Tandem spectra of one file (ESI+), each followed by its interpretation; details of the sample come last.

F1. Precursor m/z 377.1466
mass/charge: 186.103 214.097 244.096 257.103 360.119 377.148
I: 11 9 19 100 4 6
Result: [M+H]+ of C17H20N4O6, probably Riboflavin, Cc1cc2nc3c(=O)[nH]c(=O)nc-3n(CC(O)C(O)C(O)CO)c2cc1C. Likely class: Pteridines and derivatives. Retention 2.6 min.
Peak assignments: 186.103 C11H12N3+ (C6H9NO6 lost); 214.097 C12H12N3O+ (C5H9NO5 lost); 244.096 C12H12N4O2+•; 257.103 C13H13N4O2+ (piece *Cn1c2nc(=O)[nH]c(=O)c-2nc2cc(C)c(C)cc21); 360.119 C17H18N3O6+ (NH3 lost); 377.148 C17H21N4O6+ precursor
Candidates for C17H20N4O6 [M+H]+, with the chance of each: Riboflavin, Cc1cc2nc3c(=O)[nH]c(=O)nc-3n(CC(O)C(O)C(O)CO)c2cc1C, p=0.81; something else, p=0.19

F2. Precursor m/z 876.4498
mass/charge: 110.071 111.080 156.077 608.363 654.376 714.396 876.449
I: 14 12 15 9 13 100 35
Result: Precursor loses C6H10O5 to 714.396. Low-mass fragments fit 156.077 C6H10N3O2+, 111.080 C7H11O+, 110.071 C5H8N3+. Formula: undetermined. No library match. Retention 2.7 min.

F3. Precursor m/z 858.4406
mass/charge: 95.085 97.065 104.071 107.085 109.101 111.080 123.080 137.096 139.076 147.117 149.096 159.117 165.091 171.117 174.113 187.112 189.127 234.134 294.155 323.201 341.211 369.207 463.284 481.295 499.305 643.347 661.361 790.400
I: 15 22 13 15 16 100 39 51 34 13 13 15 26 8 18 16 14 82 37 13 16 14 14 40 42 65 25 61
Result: Low-mass fragments fit 174.113 C8H16NO3+, 171.117 C13H15+, 159.117 C12H15+, 149.096 C10H13O+, 147.117 C11H15+, 137.096 C9H13O+, 123.080 C8H11O+, 111.080 C7H11O+, 109.101 C8H13+, 107.085 C8H11+, 104.071 C4H10NO2+, 97.065 C6H9O+, 95.085 C7H11+. Formula: undetermined. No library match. Retention 2.9 min.

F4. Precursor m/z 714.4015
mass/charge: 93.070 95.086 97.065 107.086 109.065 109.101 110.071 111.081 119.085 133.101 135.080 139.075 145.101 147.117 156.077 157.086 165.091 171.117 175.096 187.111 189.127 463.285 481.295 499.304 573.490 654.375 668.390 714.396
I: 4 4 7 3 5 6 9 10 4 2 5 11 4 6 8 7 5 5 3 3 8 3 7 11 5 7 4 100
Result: Low-mass fragments fit 171.117 C13H15+, 157.086 C8H13O3+, 156.077 C6H10N3O2+, 147.117 C11H15+, 145.101 C11H13+, 133.101 C10H13+, 119.085 C9H11+, 111.081 C7H11O+, 110.071 C5H8N3+, 109.101 C8H13+, 109.065 C7H9O+, 107.086 C8H11+, 97.065 C6H9O+, 95.086 C7H11+, 93.070 C7H9+. Possible markers: 110.071 (histidine immonium). Formula: undetermined. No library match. Retention 2.9 min.

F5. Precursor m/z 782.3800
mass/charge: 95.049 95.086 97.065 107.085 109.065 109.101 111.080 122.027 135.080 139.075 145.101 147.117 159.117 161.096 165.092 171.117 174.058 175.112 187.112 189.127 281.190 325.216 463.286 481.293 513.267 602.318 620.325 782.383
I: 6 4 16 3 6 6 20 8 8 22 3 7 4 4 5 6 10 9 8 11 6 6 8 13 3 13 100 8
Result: C39H60NO13S+; most likely C39H59NO13S as [M+H]+. No structure assigned. Likely class: Steroids and steroid derivatives. Retention 2.8 min.
Peak assignments: 95.049 C6H7O+; 97.065 C6H9O+; 109.065 C7H9O+; 109.101 C8H13+; 111.080 C7H11O+; 122.027 C3H8NO2S+; 135.080 C9H11O+; 139.075 C8H11O2+; 147.117 C11H15+; 165.092 C10H13O2+; 171.117 C13H15+; 174.058 C7H12NO2S+; 175.112 C12H15O+; 187.112 C13H15O+; 189.127 C13H17O+; 281.190 C20H25O+; 325.216 C22H29O2+; 481.293 C30H41O5+; 602.318 C29H48NO12+ (C10H12OS lost); 620.325 C33H50NO8S+ (C6H10O5 lost); 782.383 C39H60NO13S+ precursor

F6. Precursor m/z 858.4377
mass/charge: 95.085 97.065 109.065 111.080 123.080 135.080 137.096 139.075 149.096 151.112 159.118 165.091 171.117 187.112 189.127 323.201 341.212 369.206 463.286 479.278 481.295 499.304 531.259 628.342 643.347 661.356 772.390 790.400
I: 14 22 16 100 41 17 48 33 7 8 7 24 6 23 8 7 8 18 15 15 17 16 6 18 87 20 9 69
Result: Low-mass fragments fit 171.117 C13H15+, 151.112 C10H15O+, 149.096 C10H13O+, 137.096 C9H13O+, 135.080 C9H11O+, 123.080 C8H11O+, 111.080 C7H11O+, 109.065 C7H9O+, 97.065 C6H9O+, 95.085 C7H11+. Formula: undetermined. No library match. Retention 2.8 min.

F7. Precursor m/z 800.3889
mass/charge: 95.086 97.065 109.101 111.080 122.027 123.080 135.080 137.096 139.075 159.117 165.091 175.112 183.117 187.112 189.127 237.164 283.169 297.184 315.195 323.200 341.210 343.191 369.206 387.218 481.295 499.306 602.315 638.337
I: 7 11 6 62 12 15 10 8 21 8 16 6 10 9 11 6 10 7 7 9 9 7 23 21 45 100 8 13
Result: C39H62NO14S+; most likely C39H61NO14S as [M+H]+. No structure assigned. Likely class: Steroids and steroid derivatives. Retention 2.7 min.
Peak assignments: 95.086 C7H11+; 97.065 C6H9O+; 109.101 C8H13+; 111.080 C7H11O+; 122.027 C3H8NO2S+; 123.080 C8H11O+; 135.080 C9H11O+; 137.096 C9H13O+; 139.075 C8H11O2+; 159.117 C12H15+; 165.091 C10H13O2+; 175.112 C12H15O+; 183.117 C14H15+; 187.112 C13H15O+; 189.127 C13H17O+; 237.164 C18H21+; 283.169 C19H23O2+; 297.184 C20H25O2+; 315.195 C20H27O3+; 323.200 C22H27O2+; 341.210 C22H29O3+; 343.191 C21H27O4+; 369.206 C23H29O4+; 387.218 C23H31O5+; 481.295 C30H41O5+; 499.306 C30H43O6+
Candidates for C39H61NO14S [M+H]+, with the chance of each: CC1(C)C(=O)C(OC2OC(CO)C(O)C(O)C2O)CC2C1=CCC1C2(C)C(=O)CC2(C)C(C(C)(O)C(=O)CC(SCC(N)C(=O)O)C(C)(C)O)C(O)CC12C (in silico), p=0.14; something else, p=0.86

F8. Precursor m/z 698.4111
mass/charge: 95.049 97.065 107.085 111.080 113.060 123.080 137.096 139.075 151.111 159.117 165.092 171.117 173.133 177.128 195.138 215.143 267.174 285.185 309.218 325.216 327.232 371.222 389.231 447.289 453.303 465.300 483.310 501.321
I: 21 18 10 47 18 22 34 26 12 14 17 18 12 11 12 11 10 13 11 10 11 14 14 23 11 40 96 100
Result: [M+NH4]+ of C36H56O12; a weak lead is CC(C)(O)C=CC(=O)C(C)(O)C1C(O)CC2(C)C3CC=C4C(CC(OC5OC(CO)C(O)C(O)C5O)C(O)C4(C)C)C3(C)C(=O)CC12C or something close to it. Likely class: Steroids and steroid derivatives. Retention 2.8 min.
Peak assignments: 95.049 C6H7O+; 97.065 C6H9O+; 107.085 C8H11+; 111.080 C7H11O+; 113.060 C6H9O2+; 123.080 C8H11O+; 137.096 C9H13O+; 139.075 C8H11O2+; 151.111 C10H15O+; 159.117 C12H15+; 165.092 C10H13O2+; 171.117 C13H15+; 173.133 C13H17+; 177.128 C12H17O+; 195.138 C12H19O2+; 215.143 C15H19O+; 267.174 C19H23O+; 285.185 C19H25O2+; 325.216 C22H29O2+; 327.232 C22H31O2+; 371.222 C23H31O4+; 389.231 C23H33O5+; 501.321 C30H45O6+ (C6H15NO6 lost)

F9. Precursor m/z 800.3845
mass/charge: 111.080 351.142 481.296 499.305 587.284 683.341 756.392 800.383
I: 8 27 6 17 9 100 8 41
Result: Best ion formula, uncertain: C40H59NNaO14+. This ion alone may not settle the call. Retention 2.8 min.
Peak assignments: 111.080 C7H11O+; 351.142 C16H24NaO7+; 481.296 C30H41O5+; 756.392 C39H59NNaO12+ (CO2 lost); 800.383 C40H59NNaO14+ precursor

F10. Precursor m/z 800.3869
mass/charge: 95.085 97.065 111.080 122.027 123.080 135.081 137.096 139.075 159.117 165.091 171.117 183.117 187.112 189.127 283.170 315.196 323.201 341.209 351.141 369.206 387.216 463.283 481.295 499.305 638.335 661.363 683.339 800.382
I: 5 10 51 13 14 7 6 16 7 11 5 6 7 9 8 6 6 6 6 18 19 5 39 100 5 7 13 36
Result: C39H62NO14S+; most likely C39H61NO14S as [M+H]+. No structure assigned. Likely class: Steroids and steroid derivatives. Retention 2.8 min.
Peak assignments: 95.085 C7H11+; 97.065 C6H9O+; 111.080 C7H11O+; 122.027 C3H8NO2S+; 123.080 C8H11O+; 135.081 C9H11O+; 137.096 C9H13O+; 139.075 C8H11O2+; 159.117 C12H15+; 165.091 C10H13O2+; 171.117 C13H15+; 183.117 C14H15+; 187.112 C13H15O+; 189.127 C13H17O+; 283.170 C19H23O2+; 315.196 C20H27O3+; 323.201 C22H27O2+; 351.141 C22H23O2S+; 369.206 C23H29O4+; 387.216 C23H31O5+; 463.283 C30H39O4+; 481.295 C30H41O5+; 499.305 C30H43O6+; 638.335 C33H52NO9S+ (C6H10O5 lost); 661.363 C33H57O11S+ (C6H5NO3 lost); 800.382 C39H62NO14S+ precursor
Candidates for C39H61NO14S [M+H]+, with the chance of each: CC1(C)C(=O)C(OC2OC(CO)C(O)C(O)C2O)CC2C1=CCC1C2(C)C(=O)CC2(C)C(C(C)(O)C(=O)CC(SCC(N)C(=O)O)C(C)(C)O)C(O)CC12C (in silico), p=0.14; something else, p=0.86

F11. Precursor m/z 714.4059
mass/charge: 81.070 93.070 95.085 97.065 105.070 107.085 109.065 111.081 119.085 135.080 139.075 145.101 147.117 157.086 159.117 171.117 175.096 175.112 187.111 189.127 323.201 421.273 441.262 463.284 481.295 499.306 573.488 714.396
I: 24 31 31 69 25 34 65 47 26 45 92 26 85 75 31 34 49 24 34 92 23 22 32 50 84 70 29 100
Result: Low-mass fragments fit 171.117 C13H15+, 159.117 C12H15+, 157.086 C8H13O3+, 147.117 C11H15+, 145.101 C11H13+, 135.080 C9H11O+, 119.085 C9H11+, 111.081 C7H11O+, 109.065 C7H9O+, 107.085 C8H11+, 105.070 C8H9+, 97.065 C6H9O+, 95.085 C7H11+, 93.070 C7H9+, 81.070 C6H9+. Formula: undetermined. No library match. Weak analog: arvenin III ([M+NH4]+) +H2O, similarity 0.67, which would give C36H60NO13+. Retention 2.9 min.

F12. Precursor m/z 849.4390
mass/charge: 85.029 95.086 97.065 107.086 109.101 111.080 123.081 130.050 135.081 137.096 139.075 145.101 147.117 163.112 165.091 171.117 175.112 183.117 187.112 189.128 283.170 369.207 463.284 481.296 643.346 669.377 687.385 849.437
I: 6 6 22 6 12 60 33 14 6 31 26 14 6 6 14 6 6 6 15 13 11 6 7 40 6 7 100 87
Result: Precursor loses C6H10O5 to 687.385. Low-mass fragments fit 171.117 C13H15+, 163.112 C11H15O+, 147.117 C11H15+, 145.101 C11H13+, 137.096 C9H13O+, 135.081 C9H11O+, 130.050 C5H8NO3+, 123.081 C8H11O+, 111.080 C7H11O+, 109.101 C8H13+, 107.086 C8H11+, 97.065 C6H9O+, 95.086 C7H11+, 85.029 C4H5O2+. Formula: undetermined. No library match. Retention 2.7 min.

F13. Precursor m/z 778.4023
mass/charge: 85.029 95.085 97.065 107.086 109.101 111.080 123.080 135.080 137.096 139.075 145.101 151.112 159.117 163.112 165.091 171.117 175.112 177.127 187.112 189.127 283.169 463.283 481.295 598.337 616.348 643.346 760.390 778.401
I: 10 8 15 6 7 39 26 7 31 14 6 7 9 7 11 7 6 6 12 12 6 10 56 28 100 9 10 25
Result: Best ion formula, uncertain: C40H60NO14+. Retention 2.7 min.
Peak assignments: 85.029 C4H5O2+; 95.085 C7H11+; 97.065 C6H9O+; 107.086 C8H11+; 109.101 C8H13+; 111.080 C7H11O+; 123.080 C8H11O+; 135.080 C9H11O+; 137.096 C9H13O+; 139.075 C8H11O2+; 145.101 C11H13+; 151.112 C10H15O+; 159.117 C12H15+; 163.112 C11H15O+; 165.091 C10H13O2+; 171.117 C13H15+; 175.112 C12H15O+; 177.127 C12H17O+; 187.112 C13H15O+; 189.127 C13H17O+; 283.169 C19H23O2+; 463.283 C30H39O4+; 481.295 C30H41O5+; 598.337 C34H48NO8+ (C6H12O6 lost); 616.348 C34H50NO9+ (C6H10O5 lost); 643.346 C36H51O10+ (C4H9NO4 lost); 760.390 C40H58NO13+ (H2O lost); 778.401 C40H60NO14+ precursor

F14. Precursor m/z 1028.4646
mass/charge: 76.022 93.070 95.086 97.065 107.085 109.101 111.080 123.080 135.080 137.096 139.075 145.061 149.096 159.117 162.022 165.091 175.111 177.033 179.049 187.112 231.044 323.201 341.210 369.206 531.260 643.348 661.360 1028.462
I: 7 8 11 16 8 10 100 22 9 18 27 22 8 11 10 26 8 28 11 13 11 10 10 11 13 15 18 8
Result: Best ion formula, uncertain: C48H74N3O19S+. A better scan would help confirm this. Retention 2.7 min.
Peak assignments: 76.022 C2H6NS+; 93.070 C7H9+; 95.086 C7H11+; 97.065 C6H9O+; 107.085 C8H11+; 109.101 C8H13+; 111.080 C7H11O+; 123.080 C8H11O+; 135.080 C9H11O+; 137.096 C9H13O+; 139.075 C8H11O2+; 145.061 C5H9N2O3+; 149.096 C10H13O+; 159.117 C12H15+; 162.022 C5H8NO3S+; 165.091 C10H13O2+; 175.111 C12H15O+; 187.112 C13H15O+; 1028.462 C48H74N3O19S+ precursor

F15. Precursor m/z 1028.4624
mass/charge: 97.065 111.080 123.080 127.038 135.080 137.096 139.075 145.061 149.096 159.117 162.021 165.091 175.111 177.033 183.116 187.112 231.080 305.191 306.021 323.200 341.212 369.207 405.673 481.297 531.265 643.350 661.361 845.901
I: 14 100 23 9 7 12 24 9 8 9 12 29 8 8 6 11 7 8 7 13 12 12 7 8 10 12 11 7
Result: Best ion formula, uncertain: C48H74N3O19S+. A better scan would help confirm this. Retention 2.8 min.
Peak assignments: 97.065 C6H9O+; 111.080 C7H11O+; 123.080 C8H11O+; 127.038 C6H7O3+; 135.080 C9H11O+; 137.096 C9H13O+; 139.075 C8H11O2+; 145.061 C5H9N2O3+; 149.096 C10H13O+; 159.117 C12H15+; 162.021 C5H8NO3S+; 165.091 C10H13O2+; 175.111 C12H15O+; 183.116 C14H15+; 187.112 C13H15O+; 305.191 C22H25O+; 369.207 C23H29O4+

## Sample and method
Source: Cucumis melo
MS platform: Q Exactive
Time: 5 days
Material: root, start section
Treatment: Bacillus velezensis FZB42
Data set: bacterized roots
Accession: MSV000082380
